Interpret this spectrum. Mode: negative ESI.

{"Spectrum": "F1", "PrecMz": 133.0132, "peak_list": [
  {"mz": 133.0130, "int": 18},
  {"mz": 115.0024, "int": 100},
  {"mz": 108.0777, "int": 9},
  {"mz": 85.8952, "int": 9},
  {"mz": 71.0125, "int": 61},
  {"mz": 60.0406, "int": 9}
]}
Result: Best ion formula, uncertain: C4H5O5-. A better scan would help confirm this. (p = 0.89). Retention time: 646 s. CE 30.
Annotated peaks: m/z 71.0125 C3H3O2- loss of CH2O3; m/z 115.0024 C4H3O4- loss of H2O; m/z 133.0130 C4H5O5- precursor

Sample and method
Source: Arabidopsis thaliana
MS platform: Thermo Q Exactive HF hybrid Orbitrap
Material: plant tissue
Method: HILIC amide, negative mode
Data set: Arabidopsis Nit1 knockout metabolomics
Repository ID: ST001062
